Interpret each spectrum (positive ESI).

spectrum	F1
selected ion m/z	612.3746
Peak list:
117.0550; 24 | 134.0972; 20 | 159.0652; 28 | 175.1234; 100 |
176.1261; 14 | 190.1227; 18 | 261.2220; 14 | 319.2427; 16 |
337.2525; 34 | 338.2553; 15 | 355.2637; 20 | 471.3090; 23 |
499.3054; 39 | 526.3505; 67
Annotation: Low-mass fragments fit 134.0972 C9H12N+, 117.0550 C5H9O3+. Formula: undetermined. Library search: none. Retention time: 11.7 min.

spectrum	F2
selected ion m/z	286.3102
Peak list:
69.0709; 5 <C5H9+> | 71.0866; 7 <C5H11+> | 83.0863; 6 <C6H11+> | 95.0500; 3 |
97.1020; 5 <C7H13+> | 105.0705; 6 | 111.0445; 10 | 111.1173; 3 |
129.0551; 17 | 139.0757; 6 | 181.0863; 3 | 268.2999; 100 <C18H38N+> |
269.3036; 21 | 286.3106; 7 <precursor>
Annotation: [M+H]+ of C18H39NO; a weak lead is 1-aminooctadecan-4-ol, CCCCCCCCCCCCCCC(O)CCCN or something close to it. Retention time: 11.5 min.

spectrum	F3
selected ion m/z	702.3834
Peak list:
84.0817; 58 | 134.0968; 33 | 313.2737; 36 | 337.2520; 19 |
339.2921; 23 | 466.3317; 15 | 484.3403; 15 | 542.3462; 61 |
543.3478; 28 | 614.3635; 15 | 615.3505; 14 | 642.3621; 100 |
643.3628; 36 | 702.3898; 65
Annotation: Low-mass fragments fit 134.0968 C9H12N+, 84.0817 C5H10N+. Often a marker: 84.0817 (lysine or pipecolate immonium); isomers are possible. Formula: undetermined. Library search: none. Retention time: 11.7 min.

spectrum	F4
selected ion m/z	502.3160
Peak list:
76.0403; 27 <C2H6NO2+> | 100.1128; 22 <C6H14N+> | 105.0706; 15 <C8H9+> | 115.0758; 19 <C6H11O2+> |
157.0497; 33 <C7H9O4+> | 185.1327; 16 <C14H17+> | 215.1793; 15 <C16H23+> | 258.0970; 14 <C11H16NO6+> |
321.2579; 26 <C24H33+> | 339.2676; 33 <C24H35O+> | 413.2664; 100 | 414.2668; 20 |
414.3037; 18 <C26H40NO3+> | 443.2767; 14
Annotation: Best ion formula, uncertain: C29H44NO6+. Another ion of the same compound would help confirm this. Retention time: 11.6 min.

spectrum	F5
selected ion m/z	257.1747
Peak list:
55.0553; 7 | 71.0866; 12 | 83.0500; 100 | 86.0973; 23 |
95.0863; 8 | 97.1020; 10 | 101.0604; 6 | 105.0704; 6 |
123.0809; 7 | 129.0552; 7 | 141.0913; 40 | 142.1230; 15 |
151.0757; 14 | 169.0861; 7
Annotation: Low-mass fragments fit 129.0552 C6H9O3+, 101.0604 C5H9O2+, 97.1020 C7H13+, 95.0863 C7H11+, 86.0973 C5H12N+, 83.0500 C5H7O+, 71.0866 C5H11+, 55.0553 C4H7+. Often a marker: 86.0973 (leucine or isoleucine immonium); isomers are possible. Formula: undetermined. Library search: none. Retention time: 11.4 min.

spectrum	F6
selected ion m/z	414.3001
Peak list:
76.0403; 60 <C2H6NO2+> | 100.1128; 70 <C6H14N+> | 105.0706; 98 <C8H9+> | 115.0759; 62 <C6H11O2+> |
159.1169; 97 <C12H15+> | 185.1329; 51 <C14H17+> | 196.0608; 51 | 213.1278; 47 <C15H17O+> |
239.1060; 53 | 240.1100; 41 | 321.2577; 41 <C24H33+> | 339.2683; 59 <C24H35O+> |
355.2636; 100 <C24H35O2+> | 414.3009; 64 <precursor>
Annotation: Likely glycodeoxycholic acid, CC(CCC(=O)NCC(=O)O)C1CCC2C3CCC4CC(O)CCC4(C)C3CC(O)C12C or a close isomer (C26H43NO5, [M+H-2H2O]+). Retention time: 11.4 min.
Structure candidates, most likely first: glycodeoxycholic acid, CC(CCC(=O)NCC(=O)O)C1CCC2C3CCC4CC(O)CCC4(C)C3CC(O)C12C as [M+H-2H2O]+, p=0.45; CC(CCC(=O)O)C1CCC2C3C(O)CC4CC(OC(=O)CN)CCC4(C)C3CCC12C as [M+H-2H2O]+, p=0.08; CC(CCC(=O)O)C1CCC2C3CCC4CC(OC(=O)CN)CCC4(C)C3CC(O)C12C as [M+H-2H2O]+, p=0.07; Glycoursodeoxycholic acid, CC(CCC(=O)NCC(=O)O)C1CCC2C3C(O)CC4CC(O)CCC4(C)C3CCC12C as [M+H-2H2O]+, p=0.06; CC(CCC(=O)NCC(=O)O)C1CCC2C3CC=C4CC(O)CCC4(C)C3CCC12C as [M+H-H2O]+, p=0.06; something else, p=0.28

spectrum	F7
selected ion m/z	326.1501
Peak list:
95.0863; 10 <C7H11+> | 105.0706; 8 <C8H9+> | 107.0498; 22 <C7H7O+> | 107.0862; 7 <C8H11+> |
109.1017; 8 <C8H13+> | 123.1173; 10 <C9H15+> | 149.1327; 8 | 173.0963; 26 <C12H13O+> |
212.0821; 11 <C12H10N3O+> | 213.0663; 13 <C12H9N2O2+> | 213.1275; 12 <C15H17O+> | 280.1445; 100 <C17H18N3O+> |
281.1478; 21 | 326.1489; 16 <precursor>
Annotation: [M+H]+ of C18H19N3O3; a weak lead is CCC(C)C(NC(=O)c1cc2c(cn1)[nH]c1ccccc12)C(=O)O or something close to it. Retention time: 11.7 min.
Structure candidates for C18H19N3O3 [M+H]+, most likely first: CCC(C)C(NC(=O)c1cc2c(cn1)[nH]c1ccccc12)C(=O)O, p=0.31; something else, p=0.69

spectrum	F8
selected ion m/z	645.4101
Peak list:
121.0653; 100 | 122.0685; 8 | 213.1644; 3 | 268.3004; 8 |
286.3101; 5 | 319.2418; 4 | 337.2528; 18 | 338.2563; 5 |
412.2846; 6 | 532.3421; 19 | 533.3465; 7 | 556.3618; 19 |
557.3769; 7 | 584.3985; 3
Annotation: Low-mass fragments fit 121.0653 C8H9O+. Ranked ion formulas (unconfirmed): C36H57N2O8+ (score 0.15, explains 89%). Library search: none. Retention time: 11.6 min.

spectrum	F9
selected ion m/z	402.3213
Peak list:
60.0455; 26 <C2H6NO+> | 74.0974; 100 <C4H12N+> | 81.0708; 19 <C6H9+> | 95.0863; 20 <C7H11+> |
100.1129; 29 <C6H14N+> | 101.0605; 40 <C5H9O2+> | 102.0558; 41 <C4H8NO2+> | 105.0342; 26 <C7H5O+> |
105.0705; 19 <C8H9+> | 115.0759; 37 <C6H11O2+> | 177.0912; 75 <C11H13O2+> | 185.1178; 19 <C10H17O3+> |
264.2686; 46 <C18H34N+> | 282.2791; 40 <C18H36NO+>
Annotation: Best ion formula, uncertain: C22H44NO5+. Retention time: 11.5 min.

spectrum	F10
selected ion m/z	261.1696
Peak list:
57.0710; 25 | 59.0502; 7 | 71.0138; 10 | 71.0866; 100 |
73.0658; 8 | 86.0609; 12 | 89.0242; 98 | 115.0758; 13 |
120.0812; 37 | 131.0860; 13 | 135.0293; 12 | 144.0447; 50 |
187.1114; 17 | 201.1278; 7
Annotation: Low-mass fragments fit 131.0860 C10H11+, 120.0812 C8H10N+, 89.0242 C3H5O3+, 86.0609 C4H8NO+, 73.0658 C4H9O+, 71.0866 C5H11+, 71.0138 C3H3O2+, 59.0502 C3H7O+, 57.0710 C4H9+. Often a marker: 120.0812 (phenylalanine immonium); isomers are possible. Formula: undetermined. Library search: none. Retention time: 11.7 min.

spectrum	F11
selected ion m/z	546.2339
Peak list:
69.0709; 96 <C5H9+> | 86.0609; 42 | 100.1129; 56 | 101.0604; 37 <C5H9O2+> |
115.0758; 66 <C6H11O2+> | 117.0552; 59 <C5H9O3+> | 134.0455; 65 | 157.1014; 47 <C12H13+> |
185.0965; 37 <C13H13O+> | 213.1282; 100 <C15H17O+> | 241.1225; 87 <C16H17O2+> | 320.1649; 57 <C21H22NO2+> |
330.1482; 44 <C19H22O5+•> | 348.1590; 76 <C22H22NO3+>
Annotation: Best ion formula, uncertain: C28H36NO10+. Retention time: 11.4 min.

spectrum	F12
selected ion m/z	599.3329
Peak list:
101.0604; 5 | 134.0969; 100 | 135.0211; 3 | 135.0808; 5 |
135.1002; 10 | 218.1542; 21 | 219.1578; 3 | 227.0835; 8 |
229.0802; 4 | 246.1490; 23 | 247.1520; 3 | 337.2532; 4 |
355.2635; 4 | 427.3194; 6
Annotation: Low-mass fragments fit 134.0969 C9H12N+, 101.0604 C5H9O2+. Formula: undetermined. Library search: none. Retention time: 11.7 min.

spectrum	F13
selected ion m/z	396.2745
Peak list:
86.0973; 78 <C5H12N+> | 105.0706; 24 <C8H9+> | 115.0758; 22 <C6H11O2+> | 128.1075; 16 <C7H14NO+> |
132.1024; 62 <C6H14NO2+> | 133.1011; 12 <C10H13+> | 143.0706; 14 | 147.1171; 13 <C11H15+> |
151.1119; 100 <C10H15O+> | 260.2008; 11 <C17H26NO+> | 278.2115; 66 <C17H28NO2+> | 279.2146; 13 |
377.2628; 74 | 378.2651; 24
Annotation: Likely formula C22H37NO5 ([M+H]+, ion C22H38NO5+). Likely class: Carboxylic acids and derivatives. Retention time: 11.7 min.

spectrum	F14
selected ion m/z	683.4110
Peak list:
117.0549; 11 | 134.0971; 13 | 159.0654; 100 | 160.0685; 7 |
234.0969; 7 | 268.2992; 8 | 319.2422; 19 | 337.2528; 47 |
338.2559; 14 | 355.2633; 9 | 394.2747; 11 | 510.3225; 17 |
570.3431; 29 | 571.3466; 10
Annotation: Low-mass fragments fit 134.0971 C9H12N+, 117.0549 C5H9O3+. Ranked ion formulas (unconfirmed): C35H59N2O11+ (score 0.10, explains 93%). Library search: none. Retention time: 11.6 min.

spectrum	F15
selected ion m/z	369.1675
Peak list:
81.0708; 12 <C6H9+> | 83.0866; 14 <C6H11+> | 95.0864; 24 <C7H11+> | 101.0603; 15 <C5H9O2+> |
105.0706; 52 <C8H9+> | 109.1018; 23 <C8H13+> | 115.0757; 20 <C6H11O2+> | 121.0654; 13 <C8H9O+> |
121.1018; 14 <C9H13+> | 143.0707; 13 | 149.1326; 12 <C11H17+> | 177.0894; 12 <C9H14NaO2+> |
215.0683; 100 <C11H12NaO3+> | 216.0706; 13
Annotation: Likely formula C20H26O5 ([M+Na]+, ion C20H26NaO5+). Retention time: 11.7 min.

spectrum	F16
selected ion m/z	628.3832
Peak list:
121.0653; 100 <C8H9O+> | 122.0686; 10 | 209.1329; 3 | 213.1643; 3 |
268.3002; 3 | 319.2419; 7 <C24H31+> | 337.2527; 16 <C24H33O+> | 338.2563; 4 |
355.2631; 3 | 412.2837; 4 | 532.3428; 7 <C34H46NO4+> | 533.3464; 3 |
540.3714; 5 <C33H50NO5+> | 570.3405; 11
Annotation: Best ion formula, uncertain: C36H54NO8+. Retention time: 11.5 min.

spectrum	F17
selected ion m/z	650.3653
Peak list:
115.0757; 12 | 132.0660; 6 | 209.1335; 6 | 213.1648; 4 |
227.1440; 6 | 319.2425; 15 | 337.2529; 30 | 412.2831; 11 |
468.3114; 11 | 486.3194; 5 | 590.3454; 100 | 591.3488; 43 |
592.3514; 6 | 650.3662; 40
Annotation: Mass differences fit C2H4O2 to 590.3454. Low-mass fragments fit 132.0660 C5H10NO3+. Formula: undetermined. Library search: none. Retention time: 11.6 min.

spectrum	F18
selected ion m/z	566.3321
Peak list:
86.0609; 13 <C4H8NO+> | 115.0759; 8 <C6H11O2+> | 116.1076; 13 <C6H14NO+> | 135.0806; 8 <C9H11O+> |
227.1438; 9 <C16H19O+> | 319.2433; 14 | 335.2386; 8 | 337.2530; 31 <C24H33O+> |
338.2562; 8 | 353.2482; 10 <C24H33O2+> | 355.2634; 100 <C24H35O2+> | 356.2668; 27 |
412.2857; 8 <C26H38NO3+> | 427.3210; 24 <C28H43O3+>
Annotation: [M+H]+ of C30H47NO9; a weak lead is CC(CCC(=O)NCC(=O)O)C1CCC2C3C(O)CC4CC(OC(=O)CCC(=O)O)CCC4(C)C3CC(O)C12C or something close to it. Retention time: 11.6 min.
Structure candidates for C30H47NO9 [M+H]+, most likely first: CC(CCC(=O)NCC(=O)O)C1CCC2C3C(O)CC4CC(OC(=O)CCC(=O)O)CCC4(C)C3CC(O)C12C, p=0.35; something else, p=0.65

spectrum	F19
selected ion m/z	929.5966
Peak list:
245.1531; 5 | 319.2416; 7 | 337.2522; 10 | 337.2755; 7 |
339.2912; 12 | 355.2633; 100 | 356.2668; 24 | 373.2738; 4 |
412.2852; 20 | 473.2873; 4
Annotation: A weak lead: PI 40:6, C49H83O13P, [M+NH4]+. What was isolated is the M+1 isotope of that ion. Retention time: 11.6 min.

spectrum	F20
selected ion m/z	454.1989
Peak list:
105.0706; 7 <C8H9+> | 115.0760; 3 | 117.0551; 6 <C5H9O3+> | 131.0497; 5 <C9H7O+> |
167.0261; 100 <C9H8ClO+> | 168.0292; 10 | 169.0230; 24 | 175.1233; 6 |
185.0368; 46 <C9H10ClO2+> | 186.0403; 4 | 187.0338; 11 | 227.0835; 53 <C12H16ClO2+> |
228.0870; 7 | 229.0806; 14
Annotation: Best ion formula, uncertain: C23H33ClNO6+. Retention time: 11.6 min.

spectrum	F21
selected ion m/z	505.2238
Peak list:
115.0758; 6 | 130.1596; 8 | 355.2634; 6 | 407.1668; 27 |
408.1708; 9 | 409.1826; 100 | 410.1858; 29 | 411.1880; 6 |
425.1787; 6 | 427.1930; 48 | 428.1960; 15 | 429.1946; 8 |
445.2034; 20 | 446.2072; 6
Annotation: Mass differences fit C2H4O2 to 445.2034. Low-mass fragments fit 130.1596 C8H20N+. Formula: undetermined. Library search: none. Retention time: 11.5 min.

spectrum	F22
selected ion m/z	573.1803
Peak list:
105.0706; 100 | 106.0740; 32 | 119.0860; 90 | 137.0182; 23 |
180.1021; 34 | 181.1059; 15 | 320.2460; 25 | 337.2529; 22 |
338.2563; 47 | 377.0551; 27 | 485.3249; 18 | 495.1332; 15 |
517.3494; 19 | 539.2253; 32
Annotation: Low-mass fragments fit 119.0860 C9H11+, 105.0706 C8H9+. Formula: undetermined. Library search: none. Retention time: 11.7 min.

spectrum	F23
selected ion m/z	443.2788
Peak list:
81.0709; 15 <C6H9+> | 95.0865; 14 <C7H11+> | 101.0605; 17 <C5H9O2+> | 105.0706; 27 <C8H9+> |
115.0758; 14 <C6H11O2+> | 141.0913; 16 <C8H13O2+> | 143.0707; 18 | 201.1027; 45 |
213.1647; 15 <C16H21+> | 245.1539; 14 <C16H21O2+> | 247.1697; 14 <C16H23O2+> | 248.1070; 28 |
355.2634; 100 <C24H35O2+> | 356.2661; 29
Annotation: Best ion formula, uncertain: C27H39O5+. Retention time: 11.6 min.
Structure candidates for C27H42O7 [M+H-2H2O]+, most likely first: CC(=O)C(=O)OC1CCC2(C)C(C1)CC(O)C1C2CC(O)C2(C)C(C(C)CCC(=O)O)CCC12, p=0.22; COC(=O)CCC(C)C1CCC2C3C(OC=O)CC4CC(O)CCC4(C)C3CC(OC=O)C12C, p=0.04; something else, p=0.74

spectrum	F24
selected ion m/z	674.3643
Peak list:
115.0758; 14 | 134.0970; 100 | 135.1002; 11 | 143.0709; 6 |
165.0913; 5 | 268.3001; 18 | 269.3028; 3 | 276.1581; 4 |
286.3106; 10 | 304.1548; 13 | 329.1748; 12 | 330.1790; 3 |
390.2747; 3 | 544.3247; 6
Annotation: Low-mass fragments fit 134.0970 C9H12N+. Formula: undetermined. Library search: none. Retention time: 11.5 min.

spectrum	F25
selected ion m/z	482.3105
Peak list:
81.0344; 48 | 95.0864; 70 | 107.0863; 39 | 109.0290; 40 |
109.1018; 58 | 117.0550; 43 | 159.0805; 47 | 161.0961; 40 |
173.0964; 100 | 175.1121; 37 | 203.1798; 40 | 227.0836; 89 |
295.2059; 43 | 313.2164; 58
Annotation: Low-mass fragments fit 117.0550 C5H9O3+, 109.1018 C8H13+, 109.0290 C6H5O2+, 107.0863 C8H11+, 95.0864 C7H11+, 81.0344 C5H5O+. Formula: undetermined. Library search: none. Retention time: 11.6 min.

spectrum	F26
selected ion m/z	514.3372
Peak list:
105.0706; 8 <C8H9+> | 109.1017; 5 <C8H13+> | 115.0758; 9 <C6H11O2+> | 186.2220; 98 <C12H28N+> |
187.2256; 12 | 245.1546; 5 <C16H21O2+> | 337.2524; 7 <C24H33O+> | 355.2633; 100 <C24H35O2+> |
356.2667; 26 | 373.2755; 5 <C24H37O3+> | 381.3149; 8 | 382.3183; 5 |
396.1898; 8 | 443.2794; 6 <C27H39O5+>
Annotation: Best ion formula, uncertain: C27H48NO8+. Retention time: 11.5 min.

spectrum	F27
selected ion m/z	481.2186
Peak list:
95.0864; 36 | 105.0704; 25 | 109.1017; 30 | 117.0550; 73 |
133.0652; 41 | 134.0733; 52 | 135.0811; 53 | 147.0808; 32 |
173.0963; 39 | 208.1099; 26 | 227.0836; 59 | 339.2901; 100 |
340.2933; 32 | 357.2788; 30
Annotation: Low-mass fragments fit 135.0811 C9H11O+, 117.0550 C5H9O3+, 109.1017 C8H13+, 105.0704 C8H9+, 95.0864 C7H11+. Formula: undetermined. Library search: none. Retention time: 11.7 min.

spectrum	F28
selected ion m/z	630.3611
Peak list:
105.0707; 4 <C8H9+> | 121.0653; 100 <C8H9O+> | 122.0686; 15 | 268.3000; 10 <C18H38N+> |
286.3104; 6 <C18H40NO+> | 319.2429; 7 <C24H31+> | 337.2526; 17 | 338.2556; 7 |
532.3420; 4 | 540.3699; 5 | 542.3431; 6 | 570.3398; 33 <C31H49NNaO7+> |
571.3430; 12 | 630.3615; 26 <precursor>
Annotation: Best ion formula, uncertain: C33H53NNaO9+. Another ion of the same compound would help confirm this. Retention time: 11.5 min.

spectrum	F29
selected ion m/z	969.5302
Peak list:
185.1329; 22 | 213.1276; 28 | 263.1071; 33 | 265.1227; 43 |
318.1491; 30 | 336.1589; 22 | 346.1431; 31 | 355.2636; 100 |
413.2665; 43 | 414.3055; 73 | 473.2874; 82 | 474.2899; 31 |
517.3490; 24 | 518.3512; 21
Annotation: Formula: undetermined. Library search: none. Retention time: 11.5 min.

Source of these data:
Species: Fusarium fujikuroi
Acquired on: Q Exactive
Treatment: unconditioned medium control
Material: culture extract
Medium: high-nitrogen ICI medium (60 mM NH4NO3)
Project: Fusarium
Keywords: Co-Culture 10% ICI 100% ICI
